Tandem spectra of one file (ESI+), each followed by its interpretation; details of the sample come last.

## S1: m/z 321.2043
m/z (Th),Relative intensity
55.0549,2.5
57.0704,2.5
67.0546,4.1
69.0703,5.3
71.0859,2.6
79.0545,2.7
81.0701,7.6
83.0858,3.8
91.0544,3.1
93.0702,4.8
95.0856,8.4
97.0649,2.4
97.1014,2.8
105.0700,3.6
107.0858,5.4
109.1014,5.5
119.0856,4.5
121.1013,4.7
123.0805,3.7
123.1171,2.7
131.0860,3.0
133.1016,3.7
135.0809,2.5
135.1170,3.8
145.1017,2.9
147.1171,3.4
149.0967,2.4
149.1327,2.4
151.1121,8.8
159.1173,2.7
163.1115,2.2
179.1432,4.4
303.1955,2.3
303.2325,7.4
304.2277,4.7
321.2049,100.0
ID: Tentative composition C17H30NaO4+. Estimated probability 0.59. tR 3.9 min.
Annotated peaks: m/z 55.0549 C4H7+; m/z 57.0704 C4H9+; m/z 67.0546 C5H7+; m/z 69.0703 C5H9+; m/z 71.0859 C5H11+; m/z 79.0545 C6H7+; m/z 81.0701 C6H9+; m/z 83.0858 C6H11+; m/z 91.0544 C7H7+; m/z 93.0702 C7H9+; m/z 95.0856 C7H11+; m/z 97.0649 C6H9O+; m/z 97.1014 C7H13+; m/z 105.0700 C8H9+; m/z 107.0858 C8H11+; m/z 109.1014 C8H13+; m/z 119.0856 C9H11+; m/z 123.0805 C8H11O+ (C9H19NaO3 lost); m/z 123.1171 C9H15+ (C8H15NaO4 lost); m/z 131.0860 C10H11+ (C7H19NaO4 lost); m/z 133.1016 C10H13+ (C7H17NaO4 lost); m/z 135.0809 C9H11O+ (C8H19NaO3 lost); m/z 135.1170 C10H15+ (C7H15NaO4 lost); m/z 145.1017 C11H13+ (C6H17NaO4 lost); m/z 147.1171 C11H15+ (C6H15NaO4 lost); m/z 149.0967 C10H13O+ (C7H17NaO3 lost); m/z 149.1327 C11H17+ (C6H13NaO4 lost); m/z 151.1121 C10H15O+ (C7H15NaO3 lost); m/z 159.1173 C12H15+ (C5H15NaO4 lost); m/z 163.1115 C11H15O+ (C6H15NaO3 lost); m/z 179.1432 C12H19O+ (C5H11NaO3 lost); m/z 303.1955 C17H28NaO3+ (H2O lost); m/z 321.2049 precursor

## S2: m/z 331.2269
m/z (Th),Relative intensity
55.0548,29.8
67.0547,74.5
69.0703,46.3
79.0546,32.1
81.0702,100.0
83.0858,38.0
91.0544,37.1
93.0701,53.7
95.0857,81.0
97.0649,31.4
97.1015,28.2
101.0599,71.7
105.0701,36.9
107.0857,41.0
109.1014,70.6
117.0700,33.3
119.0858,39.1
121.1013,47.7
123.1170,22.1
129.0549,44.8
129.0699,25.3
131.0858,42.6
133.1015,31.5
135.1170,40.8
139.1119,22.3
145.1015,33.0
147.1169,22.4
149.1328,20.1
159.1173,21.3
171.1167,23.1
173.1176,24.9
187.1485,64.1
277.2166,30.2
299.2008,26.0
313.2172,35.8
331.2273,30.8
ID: Composition C21H31O3+; not identified further. A better scan would help confirm this. Estimated probability 0.98. tR 3.9 min.
Annotated peaks: m/z 55.0548 C4H7+; m/z 67.0547 C5H7+; m/z 69.0703 C5H9+; m/z 79.0546 C6H7+; m/z 81.0702 C6H9+; m/z 83.0858 C6H11+; m/z 91.0544 C7H7+; m/z 93.0701 C7H9+; m/z 95.0857 C7H11+; m/z 97.0649 C6H9O+; m/z 97.1015 C7H13+; m/z 101.0599 C5H9O2+; m/z 105.0701 C8H9+; m/z 107.0857 C8H11+; m/z 109.1014 C8H13+; m/z 117.0700 C9H9+; m/z 119.0858 C9H11+; m/z 123.1170 C9H15+; m/z 129.0549 C6H9O3+; m/z 129.0699 C10H9+; m/z 131.0858 C10H11+; m/z 133.1015 C10H13+ (C11H18O3 lost); m/z 135.1170 C10H15+ (C11H16O3 lost); m/z 139.1119 C9H15O+ (C12H16O2 lost); m/z 145.1015 C11H13+ (C10H18O3 lost); m/z 147.1169 C11H15+ (C10H16O3 lost); m/z 149.1328 C11H17+ (C10H14O3 lost); m/z 159.1173 C12H15+ (C9H16O3 lost); m/z 171.1167 C13H15+ (C8H16O3 lost); m/z 173.1176 C9H17O3+ (C12H14 lost); m/z 187.1485 C14H19+ (C7H12O3 lost); m/z 277.2166 C18H29O2+ (C3H2O lost); m/z 299.2008 C20H27O2+ (CH4O lost); m/z 313.2172 C21H29O2+ (H2O lost); m/z 331.2273 precursor

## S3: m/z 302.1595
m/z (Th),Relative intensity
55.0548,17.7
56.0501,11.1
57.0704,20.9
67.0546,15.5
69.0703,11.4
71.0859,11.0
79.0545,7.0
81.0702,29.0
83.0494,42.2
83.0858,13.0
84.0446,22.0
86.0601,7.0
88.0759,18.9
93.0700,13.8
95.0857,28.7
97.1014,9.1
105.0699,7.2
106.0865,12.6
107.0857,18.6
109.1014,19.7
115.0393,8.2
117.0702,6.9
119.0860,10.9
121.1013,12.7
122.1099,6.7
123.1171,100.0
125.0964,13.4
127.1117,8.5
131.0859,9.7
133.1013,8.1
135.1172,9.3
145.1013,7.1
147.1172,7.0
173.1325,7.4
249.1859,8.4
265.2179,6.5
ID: Tentative composition C14H24NO6+. Estimated probability 0.76. tR 3.9 min.
Annotated peaks: m/z 55.0548 C4H7+; m/z 57.0704 C4H9+; m/z 67.0546 C5H7+; m/z 69.0703 C5H9+; m/z 71.0859 C5H11+; m/z 79.0545 C6H7+; m/z 81.0702 C6H9+; m/z 83.0494 C5H7O+; m/z 83.0858 C6H11+; m/z 93.0700 C7H9+; m/z 95.0857 C7H11+; m/z 97.1014 C7H13+; m/z 105.0699 C8H9+ (C6H15NO6 lost); m/z 107.0857 C8H11+ (C6H13NO6 lost); m/z 109.1014 C8H13+ (C6H11NO6 lost); m/z 115.0393 C5H7O3+ (C9H17NO3 lost); m/z 117.0702 C9H9+ (C5H15NO6 lost); m/z 119.0860 C9H11+ (C5H13NO6 lost); m/z 123.1171 C9H15+ (C5H9NO6 lost); m/z 125.0964 C8H13O+ (C6H11NO5 lost); m/z 127.1117 C8H15O+ (C6H9NO5 lost); m/z 131.0859 C10H11+ (C4H13NO6 lost); m/z 133.1013 C10H13+ (C4H11NO6 lost); m/z 135.1172 C10H15+ (C4H9NO6 lost); m/z 145.1013 C11H13+ (C3H11NO6 lost); m/z 147.1172 C11H15+ (C3H9NO6 lost); m/z 173.1325 C13H17+ (CH7NO6 lost)

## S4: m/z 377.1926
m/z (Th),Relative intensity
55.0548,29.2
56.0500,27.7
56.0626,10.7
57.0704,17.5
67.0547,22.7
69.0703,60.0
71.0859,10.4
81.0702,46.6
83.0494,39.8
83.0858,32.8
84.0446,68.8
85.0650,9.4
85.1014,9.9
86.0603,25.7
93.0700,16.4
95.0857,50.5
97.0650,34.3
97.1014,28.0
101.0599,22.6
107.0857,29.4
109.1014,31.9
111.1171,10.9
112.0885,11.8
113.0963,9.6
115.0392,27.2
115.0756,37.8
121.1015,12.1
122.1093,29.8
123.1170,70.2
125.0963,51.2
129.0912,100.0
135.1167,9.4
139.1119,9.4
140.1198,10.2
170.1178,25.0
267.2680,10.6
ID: Tentative composition C19H30NaO6+. A better scan would help confirm this. Estimated probability 0.80. tR 3.9 min.
Annotated peaks: m/z 55.0548 C4H7+; m/z 57.0704 C4H9+; m/z 67.0547 C5H7+; m/z 69.0703 C5H9+; m/z 71.0859 C5H11+; m/z 81.0702 C6H9+; m/z 83.0494 C5H7O+; m/z 83.0858 C6H11+; m/z 85.0650 C5H9O+; m/z 85.1014 C6H13+; m/z 93.0700 C7H9+; m/z 95.0857 C7H11+; m/z 97.0650 C6H9O+; m/z 97.1014 C7H13+; m/z 101.0599 C5H9O2+; m/z 107.0857 C8H11+; m/z 109.1014 C8H13+; m/z 111.1171 C8H15+; m/z 113.0963 C7H13O+; m/z 115.0392 C5H7O3+; m/z 115.0756 C6H11O2+; m/z 123.1170 C9H15+; m/z 125.0963 C8H13O+; m/z 129.0912 C7H13O2+; m/z 135.1167 C10H15+; m/z 139.1119 C9H15O+

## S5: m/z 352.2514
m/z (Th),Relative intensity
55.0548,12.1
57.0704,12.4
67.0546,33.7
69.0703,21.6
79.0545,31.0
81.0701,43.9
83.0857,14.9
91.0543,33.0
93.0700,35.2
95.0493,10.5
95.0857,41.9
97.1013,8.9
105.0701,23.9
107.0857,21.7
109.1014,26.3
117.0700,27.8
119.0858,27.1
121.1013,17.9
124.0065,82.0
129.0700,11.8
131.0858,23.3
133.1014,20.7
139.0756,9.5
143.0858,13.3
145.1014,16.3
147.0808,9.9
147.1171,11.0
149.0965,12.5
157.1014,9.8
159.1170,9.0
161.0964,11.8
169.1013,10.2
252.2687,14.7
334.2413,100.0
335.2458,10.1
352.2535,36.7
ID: Precursor loses H2O to 334.2413. Ranked ion formulas (unconfirmed): C17H38NO4S+, score 0.87. If right, neutral C17H37NO4S, [M+H]+. Assuming C17H38NO4S+: assigned ions: 334.2413 C17H36NO3S+, 252.2687 C17H34N+, 161.0964 C11H13O+, 159.1170 C12H15+, 157.1014 C12H13+, 149.0965 C10H13O+, 147.1171 C11H15+, 147.0808 C10H11O+, 145.1014 C11H13+, 143.0858 C11H11+, 139.0756 C8H11O2+, 133.1014 C10H13+, 131.0858 C10H11+, 129.0700 C10H9+, 124.0065 C2H6NO3S+, 119.0858 C9H11+, 117.0700 C9H9+, 109.1014 C8H13+, 107.0857 C8H11+, 105.0701 C8H9+, 97.1013 C7H13+, 95.0857 C7H11+, 95.0493 C6H7O+, 93.0700 C7H9+, 91.0543 C7H7+, 83.0857 C6H11+, 81.0701 C6H9+, 79.0545 C6H7+, 69.0703 C5H9+, 67.0546 C5H7+, 57.0704 C4H9+, 55.0548 C4H7+. tR 3.9 min.

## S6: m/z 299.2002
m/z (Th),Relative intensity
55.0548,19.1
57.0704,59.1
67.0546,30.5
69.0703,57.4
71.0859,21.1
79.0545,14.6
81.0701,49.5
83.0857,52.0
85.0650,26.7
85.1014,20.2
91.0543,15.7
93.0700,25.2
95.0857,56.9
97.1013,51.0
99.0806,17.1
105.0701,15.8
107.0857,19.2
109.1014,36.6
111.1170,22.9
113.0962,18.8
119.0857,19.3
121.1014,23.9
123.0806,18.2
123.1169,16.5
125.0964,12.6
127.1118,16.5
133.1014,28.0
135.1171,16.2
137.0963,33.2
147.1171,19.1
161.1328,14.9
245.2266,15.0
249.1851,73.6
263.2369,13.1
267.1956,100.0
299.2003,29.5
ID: Tentative composition C20H27O2+. Estimated probability 0.68. tR 4.0 min.
Annotated peaks: m/z 55.0548 C4H7+; m/z 57.0704 C4H9+; m/z 67.0546 C5H7+; m/z 69.0703 C5H9+; m/z 71.0859 C5H11+; m/z 79.0545 C6H7+; m/z 81.0701 C6H9+; m/z 83.0857 C6H11+; m/z 85.0650 C5H9O+; m/z 85.1014 C6H13+; m/z 91.0543 C7H7+; m/z 93.0700 C7H9+; m/z 95.0857 C7H11+; m/z 97.1013 C7H13+; m/z 99.0806 C6H11O+; m/z 105.0701 C8H9+ (C12H18O2 lost); m/z 107.0857 C8H11+ (C12H16O2 lost); m/z 109.1014 C8H13+ (C12H14O2 lost); m/z 111.1170 C8H15+ (C12H12O2 lost); m/z 113.0962 C7H13O+ (C13H14O lost); m/z 119.0857 C9H11+ (C11H16O2 lost); m/z 123.0806 C8H11O+ (C12H16O lost); m/z 123.1169 C9H15+ (C11H12O2 lost); m/z 125.0964 C8H13O+ (C12H14O lost); m/z 127.1118 C8H15O+ (C12H12O lost); m/z 133.1014 C10H13+ (C10H14O2 lost); m/z 135.1171 C10H15+ (C10H12O2 lost); m/z 137.0963 C9H13O+ (C11H14O lost); m/z 147.1171 C11H15+ (C9H12O2 lost); m/z 161.1328 C12H17+ (C8H10O2 lost); m/z 249.1851 C16H25O2+ (C4H2 lost); m/z 299.2003 precursor

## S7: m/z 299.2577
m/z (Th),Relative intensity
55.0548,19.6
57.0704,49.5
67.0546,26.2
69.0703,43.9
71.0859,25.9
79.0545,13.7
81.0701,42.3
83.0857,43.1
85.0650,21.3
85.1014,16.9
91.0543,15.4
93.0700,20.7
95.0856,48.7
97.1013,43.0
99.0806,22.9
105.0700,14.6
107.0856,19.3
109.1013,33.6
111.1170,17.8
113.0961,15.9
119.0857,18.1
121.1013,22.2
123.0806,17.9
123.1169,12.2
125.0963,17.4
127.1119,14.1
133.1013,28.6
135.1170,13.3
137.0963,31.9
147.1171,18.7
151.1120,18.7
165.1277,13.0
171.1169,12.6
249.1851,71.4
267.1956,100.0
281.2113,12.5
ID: Ion C18H35O3+, likely [M+H]+ of C18H34O3; structure open. Estimated probability 0.76. tR 4.0 min.
Annotated peaks: m/z 55.0548 C4H7+; m/z 57.0704 C4H9+; m/z 67.0546 C5H7+; m/z 69.0703 C5H9+; m/z 71.0859 C5H11+; m/z 79.0545 C6H7+; m/z 81.0701 C6H9+; m/z 83.0857 C6H11+; m/z 85.0650 C5H9O+; m/z 85.1014 C6H13+; m/z 91.0543 C7H7+; m/z 93.0700 C7H9+; m/z 95.0856 C7H11+; m/z 97.1013 C7H13+; m/z 99.0806 C6H11O+; m/z 105.0700 C8H9+ (C10H26O3 lost); m/z 107.0856 C8H11+ (C10H24O3 lost); m/z 109.1013 C8H13+ (C10H22O3 lost); m/z 111.1170 C8H15+ (C10H20O3 lost); m/z 113.0961 C7H13O+ (C11H22O2 lost); m/z 119.0857 C9H11+ (C9H24O3 lost); m/z 123.0806 C8H11O+ (C10H24O2 lost); m/z 123.1169 C9H15+ (C9H20O3 lost); m/z 125.0963 C8H13O+ (C10H22O2 lost); m/z 127.1119 C8H15O+ (C10H20O2 lost); m/z 133.1013 C10H13+ (C8H22O3 lost); m/z 135.1170 C10H15+ (C8H20O3 lost); m/z 137.0963 C9H13O+ (C9H22O2 lost); m/z 147.1171 C11H15+ (C7H20O3 lost); m/z 151.1120 C10H15O+ (C8H20O2 lost)

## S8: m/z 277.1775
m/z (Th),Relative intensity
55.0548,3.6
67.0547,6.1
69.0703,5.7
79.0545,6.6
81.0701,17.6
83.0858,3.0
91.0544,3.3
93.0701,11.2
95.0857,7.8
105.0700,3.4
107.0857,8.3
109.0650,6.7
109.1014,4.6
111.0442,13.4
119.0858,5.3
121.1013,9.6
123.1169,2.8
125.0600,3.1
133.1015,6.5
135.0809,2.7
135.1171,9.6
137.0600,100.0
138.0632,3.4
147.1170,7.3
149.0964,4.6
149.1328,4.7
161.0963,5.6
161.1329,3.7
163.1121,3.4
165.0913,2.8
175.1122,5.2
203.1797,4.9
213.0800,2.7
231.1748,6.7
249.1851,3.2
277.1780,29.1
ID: Low-mass fragments fit 135.1171 C10H15+, 107.0857 C8H11+, 95.0857 C7H11+, 93.0701 C7H9+, 81.0701 C6H9+, 79.0545 C6H7+, 69.0703 C5H9+, 67.0547 C5H7+. Ranked ion formulas (unconfirmed): C12H25N2O5+, score 0.08. tR 4.0 min.

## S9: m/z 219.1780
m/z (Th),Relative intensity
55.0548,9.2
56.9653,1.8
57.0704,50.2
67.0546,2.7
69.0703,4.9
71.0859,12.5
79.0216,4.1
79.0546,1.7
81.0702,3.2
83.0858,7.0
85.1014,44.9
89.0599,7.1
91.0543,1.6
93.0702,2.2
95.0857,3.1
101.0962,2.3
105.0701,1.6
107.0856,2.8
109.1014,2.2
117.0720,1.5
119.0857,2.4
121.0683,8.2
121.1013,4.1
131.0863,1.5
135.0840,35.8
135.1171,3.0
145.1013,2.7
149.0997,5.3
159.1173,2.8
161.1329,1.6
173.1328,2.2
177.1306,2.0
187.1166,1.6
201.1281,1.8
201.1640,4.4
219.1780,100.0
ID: Ion C12H27OS+, likely [M+H]+ of C12H26OS; structure open. Estimated probability 0.84. tR 4.0 min.
Annotated peaks: m/z 55.0548 C4H7+ (C8H20OS lost); m/z 57.0704 C4H9+ (C8H18OS lost); m/z 67.0546 C5H7+ (C7H20OS lost); m/z 69.0703 C5H9+ (C7H18OS lost); m/z 71.0859 C5H11+ (C7H16OS lost); m/z 79.0216 C2H7OS+ (C10H20 lost); m/z 81.0702 C6H9+ (C6H18OS lost); m/z 83.0858 C6H11+ (C6H16OS lost); m/z 85.1014 C6H13+ (C6H14OS lost); m/z 95.0857 C7H11+ (C5H16OS lost); m/z 101.0962 C6H13O+ (C6H14S lost); m/z 109.1014 C8H13+ (C4H14OS lost); m/z 121.0683 C5H13OS+ (C7H14 lost); m/z 135.0840 C6H15OS+ (C6H12 lost); m/z 149.0997 C7H17OS+ (C5H10 lost); m/z 219.1780 precursor

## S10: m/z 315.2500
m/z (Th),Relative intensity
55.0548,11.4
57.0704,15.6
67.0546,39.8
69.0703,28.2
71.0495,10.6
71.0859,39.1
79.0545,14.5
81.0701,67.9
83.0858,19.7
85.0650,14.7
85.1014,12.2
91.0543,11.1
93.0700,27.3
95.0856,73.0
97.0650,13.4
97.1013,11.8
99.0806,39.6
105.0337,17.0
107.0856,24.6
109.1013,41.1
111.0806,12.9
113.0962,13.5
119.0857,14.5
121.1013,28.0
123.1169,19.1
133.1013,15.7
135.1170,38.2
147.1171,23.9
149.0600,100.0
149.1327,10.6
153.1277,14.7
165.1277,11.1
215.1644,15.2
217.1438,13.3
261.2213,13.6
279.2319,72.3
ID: Low-mass fragments fit 109.1013 C8H13+, 107.0856 C8H11+, 97.1013 C7H13+, 95.0856 C7H11+, 93.0700 C7H9+, 91.0543 C7H7+, 85.1014 C6H13+, 83.0858 C6H11+, 81.0701 C6H9+, 79.0545 C6H7+, 71.0859 C5H11+, 71.0495 C4H7O+, 69.0703 C5H9+, 67.0546 C5H7+, 57.0704 C4H9+, 55.0548 C4H7+. tR 4.1 min.

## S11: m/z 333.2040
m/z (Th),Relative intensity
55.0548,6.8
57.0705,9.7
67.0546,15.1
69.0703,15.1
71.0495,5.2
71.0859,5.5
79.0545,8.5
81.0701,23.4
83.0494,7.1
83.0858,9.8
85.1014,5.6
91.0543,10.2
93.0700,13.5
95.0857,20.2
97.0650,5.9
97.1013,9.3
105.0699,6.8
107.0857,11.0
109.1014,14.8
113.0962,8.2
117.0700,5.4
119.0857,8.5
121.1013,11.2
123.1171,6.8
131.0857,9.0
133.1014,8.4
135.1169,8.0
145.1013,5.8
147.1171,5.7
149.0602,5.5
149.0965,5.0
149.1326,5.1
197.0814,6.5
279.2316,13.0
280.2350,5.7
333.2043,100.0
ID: Tentative composition C20H29O4+. A better scan would help confirm this. Estimated probability 0.85. tR 4.1 min.
Annotated peaks: m/z 55.0548 C4H7+; m/z 57.0705 C4H9+; m/z 67.0546 C5H7+; m/z 69.0703 C5H9+; m/z 71.0495 C4H7O+; m/z 71.0859 C5H11+; m/z 79.0545 C6H7+; m/z 81.0701 C6H9+; m/z 83.0494 C5H7O+; m/z 83.0858 C6H11+; m/z 85.1014 C6H13+; m/z 91.0543 C7H7+; m/z 93.0700 C7H9+; m/z 95.0857 C7H11+; m/z 97.0650 C6H9O+; m/z 97.1013 C7H13+; m/z 105.0699 C8H9+; m/z 107.0857 C8H11+; m/z 109.1014 C8H13+; m/z 113.0962 C7H13O+; m/z 117.0700 C9H9+; m/z 119.0857 C9H11+; m/z 123.1171 C9H15+; m/z 131.0857 C10H11+; m/z 133.1014 C10H13+; m/z 135.1169 C10H15+ (C10H14O4 lost); m/z 145.1013 C11H13+ (C9H16O4 lost); m/z 147.1171 C11H15+ (C9H14O4 lost); m/z 149.0602 C9H9O2+ (C11H20O2 lost); m/z 149.0965 C10H13O+ (C10H16O3 lost); m/z 149.1326 C11H17+ (C9H12O4 lost); m/z 197.0814 C10H13O4+ (C10H16 lost); m/z 333.2043 precursor

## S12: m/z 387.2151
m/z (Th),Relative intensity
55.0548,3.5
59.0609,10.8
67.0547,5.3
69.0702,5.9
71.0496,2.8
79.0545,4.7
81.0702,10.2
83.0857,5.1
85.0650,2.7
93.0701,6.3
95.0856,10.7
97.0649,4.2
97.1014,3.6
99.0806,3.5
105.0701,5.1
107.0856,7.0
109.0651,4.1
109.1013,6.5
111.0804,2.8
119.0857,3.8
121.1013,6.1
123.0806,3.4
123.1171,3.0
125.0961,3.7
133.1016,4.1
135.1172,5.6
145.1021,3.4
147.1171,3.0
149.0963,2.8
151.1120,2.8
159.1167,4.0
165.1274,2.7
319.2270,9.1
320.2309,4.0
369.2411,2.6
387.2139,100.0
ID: Ion C21H32NaO5+, likely [M+Na]+ of C21H32O5; structure open. A better scan would help confirm this. Estimated probability 0.87. tR 4.1 min.
Annotated peaks: m/z 55.0548 C4H7+; m/z 67.0547 C5H7+; m/z 69.0702 C5H9+; m/z 71.0496 C4H7O+; m/z 79.0545 C6H7+; m/z 81.0702 C6H9+; m/z 83.0857 C6H11+; m/z 85.0650 C5H9O+; m/z 93.0701 C7H9+; m/z 95.0856 C7H11+; m/z 97.0649 C6H9O+; m/z 97.1014 C7H13+; m/z 99.0806 C6H11O+; m/z 105.0701 C8H9+; m/z 107.0856 C8H11+; m/z 109.0651 C7H9O+; m/z 109.1013 C8H13+; m/z 111.0804 C7H11O+; m/z 119.0857 C9H11+; m/z 123.0806 C8H11O+; m/z 123.1171 C9H15+; m/z 125.0961 C8H13O+; m/z 133.1016 C10H13+; m/z 135.1172 C10H15+; m/z 145.1021 C11H13+; m/z 147.1171 C11H15+; m/z 149.0963 C10H13O+; m/z 151.1120 C10H15O+; m/z 159.1167 C12H15+; m/z 165.1274 C11H17O+; m/z 319.2270 C20H31O3+ (CHNaO2 lost); m/z 387.2139 precursor

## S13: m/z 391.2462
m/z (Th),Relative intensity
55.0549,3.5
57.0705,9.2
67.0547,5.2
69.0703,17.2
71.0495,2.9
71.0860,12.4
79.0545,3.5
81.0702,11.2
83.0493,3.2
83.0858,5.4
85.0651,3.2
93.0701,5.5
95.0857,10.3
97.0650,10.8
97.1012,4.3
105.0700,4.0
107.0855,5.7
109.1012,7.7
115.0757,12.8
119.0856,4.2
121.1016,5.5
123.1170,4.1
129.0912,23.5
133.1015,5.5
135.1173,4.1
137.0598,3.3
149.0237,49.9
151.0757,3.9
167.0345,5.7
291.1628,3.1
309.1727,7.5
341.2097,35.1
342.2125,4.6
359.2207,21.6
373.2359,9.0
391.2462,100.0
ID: Ion C21H36NaO5+, likely [M+Na]+ of C21H36O5; structure open. A better scan would help confirm this. Estimated probability 0.85. tR 4.1 min.
Annotated peaks: m/z 55.0549 C4H7+; m/z 57.0705 C4H9+; m/z 67.0547 C5H7+; m/z 69.0703 C5H9+; m/z 71.0495 C4H7O+; m/z 71.0860 C5H11+; m/z 79.0545 C6H7+; m/z 81.0702 C6H9+; m/z 83.0493 C5H7O+; m/z 83.0858 C6H11+; m/z 85.0651 C5H9O+; m/z 93.0701 C7H9+; m/z 95.0857 C7H11+; m/z 97.0650 C6H9O+; m/z 97.1012 C7H13+; m/z 105.0700 C8H9+; m/z 107.0855 C8H11+; m/z 109.1012 C8H13+; m/z 115.0757 C6H11O2+; m/z 119.0856 C9H11+; m/z 123.1170 C9H15+; m/z 129.0912 C7H13O2+; m/z 133.1015 C10H13+; m/z 135.1173 C10H15+; m/z 137.0598 C8H9O2+; m/z 149.0237 C8H5O3+; m/z 151.0757 C9H11O2+; m/z 167.0345 C8H7O4+; m/z 359.2207 C20H32NaO4+ (CH4O lost); m/z 373.2359 C21H34NaO4+ (H2O lost); m/z 391.2462 precursor

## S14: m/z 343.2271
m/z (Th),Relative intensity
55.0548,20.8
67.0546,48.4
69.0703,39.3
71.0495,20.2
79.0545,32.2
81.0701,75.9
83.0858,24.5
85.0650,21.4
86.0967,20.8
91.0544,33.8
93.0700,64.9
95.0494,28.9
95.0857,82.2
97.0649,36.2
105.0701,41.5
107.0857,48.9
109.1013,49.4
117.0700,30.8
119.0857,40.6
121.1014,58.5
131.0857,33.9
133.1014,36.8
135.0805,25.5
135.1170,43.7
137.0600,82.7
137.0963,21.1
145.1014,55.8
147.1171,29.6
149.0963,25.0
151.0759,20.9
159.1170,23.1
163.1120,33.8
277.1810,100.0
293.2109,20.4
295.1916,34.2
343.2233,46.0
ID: Low-mass fragments fit 159.1170 C12H15+, 147.1171 C11H15+, 145.1014 C11H13+, 135.1170 C10H15+, 133.1014 C10H13+, 131.0857 C10H11+, 119.0857 C9H11+, 117.0700 C9H9+, 109.1013 C8H13+, 107.0857 C8H11+, 105.0701 C8H9+, 95.0857 C7H11+, 93.0700 C7H9+, 91.0544 C7H7+, 86.0967 C5H12N+, 83.0858 C6H11+, 81.0701 C6H9+, 79.0545 C6H7+, 71.0495 C4H7O+, 69.0703 C5H9+, 67.0546 C5H7+, 55.0548 C4H7+. tR 4.1 min.

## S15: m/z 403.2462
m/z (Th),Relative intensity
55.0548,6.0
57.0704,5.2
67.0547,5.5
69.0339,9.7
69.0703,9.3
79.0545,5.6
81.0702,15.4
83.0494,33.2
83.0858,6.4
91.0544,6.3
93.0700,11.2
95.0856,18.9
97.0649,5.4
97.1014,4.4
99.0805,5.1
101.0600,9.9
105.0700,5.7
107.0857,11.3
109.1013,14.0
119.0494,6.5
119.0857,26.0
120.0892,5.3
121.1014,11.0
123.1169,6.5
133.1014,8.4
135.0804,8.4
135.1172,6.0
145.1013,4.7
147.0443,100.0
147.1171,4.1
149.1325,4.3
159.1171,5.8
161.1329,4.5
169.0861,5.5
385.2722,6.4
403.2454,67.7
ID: Tentative composition C22H36NaO5+. Estimated probability 0.57. tR 4.1 min.
Annotated peaks: m/z 55.0548 C4H7+; m/z 57.0704 C4H9+; m/z 67.0547 C5H7+; m/z 69.0339 C4H5O+; m/z 69.0703 C5H9+; m/z 79.0545 C6H7+; m/z 81.0702 C6H9+; m/z 83.0494 C5H7O+; m/z 83.0858 C6H11+; m/z 91.0544 C7H7+; m/z 93.0700 C7H9+; m/z 95.0856 C7H11+; m/z 97.0649 C6H9O+; m/z 97.1014 C7H13+; m/z 99.0805 C6H11O+; m/z 101.0600 C5H9O2+; m/z 105.0700 C8H9+; m/z 107.0857 C8H11+; m/z 109.1013 C8H13+; m/z 119.0494 C8H7O+; m/z 119.0857 C9H11+; m/z 123.1169 C9H15+; m/z 133.1014 C10H13+; m/z 135.0804 C9H11O+; m/z 135.1172 C10H15+; m/z 145.1013 C11H13+; m/z 147.0443 C9H7O2+; m/z 147.1171 C11H15+; m/z 149.1325 C11H17+; m/z 159.1171 C12H15+; m/z 161.1329 C12H17+; m/z 169.0861 C9H13O3+; m/z 403.2454 precursor

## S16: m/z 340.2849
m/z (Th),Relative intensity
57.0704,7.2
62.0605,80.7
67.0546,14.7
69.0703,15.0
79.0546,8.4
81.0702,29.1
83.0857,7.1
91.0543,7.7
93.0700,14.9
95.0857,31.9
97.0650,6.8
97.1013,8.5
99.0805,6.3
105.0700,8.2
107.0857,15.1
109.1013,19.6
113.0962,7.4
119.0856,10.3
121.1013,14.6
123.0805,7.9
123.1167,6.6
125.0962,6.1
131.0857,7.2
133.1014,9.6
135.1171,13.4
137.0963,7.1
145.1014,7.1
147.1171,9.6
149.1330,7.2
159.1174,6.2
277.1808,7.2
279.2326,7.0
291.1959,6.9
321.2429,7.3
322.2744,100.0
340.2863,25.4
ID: Ion C20H38NO3+, likely [M+H]+ of C20H37NO3; structure open. Estimated probability 0.89. tR 4.1 min.
Annotated peaks: m/z 57.0704 C4H9+; m/z 62.0605 C2H8NO+; m/z 67.0546 C5H7+; m/z 69.0703 C5H9+; m/z 79.0546 C6H7+; m/z 81.0702 C6H9+; m/z 83.0857 C6H11+; m/z 91.0543 C7H7+; m/z 93.0700 C7H9+; m/z 95.0857 C7H11+; m/z 97.0650 C6H9O+; m/z 97.1013 C7H13+; m/z 99.0805 C6H11O+; m/z 105.0700 C8H9+; m/z 107.0857 C8H11+; m/z 109.1013 C8H13+; m/z 113.0962 C7H13O+; m/z 119.0856 C9H11+; m/z 123.0805 C8H11O+; m/z 123.1167 C9H15+; m/z 125.0962 C8H13O+; m/z 131.0857 C10H11+; m/z 133.1014 C10H13+; m/z 135.1171 C10H15+; m/z 137.0963 C9H13O+; m/z 145.1014 C11H13+ (C9H25NO3 lost); m/z 147.1171 C11H15+ (C9H23NO3 lost); m/z 149.1330 C11H17+ (C9H21NO3 lost); m/z 159.1174 C12H15+ (C8H23NO3 lost); m/z 279.2326 C18H31O2+ (C2H7NO lost); m/z 322.2744 C20H36NO2+ (H2O lost); m/z 340.2863 precursor

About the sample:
Source given for the study: environmental samples
Instrument: Q Exactive
Preparation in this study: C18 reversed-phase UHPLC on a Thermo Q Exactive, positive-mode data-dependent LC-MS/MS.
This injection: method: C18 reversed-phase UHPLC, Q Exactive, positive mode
Title: EMP 500 Metabolomics
Keywords: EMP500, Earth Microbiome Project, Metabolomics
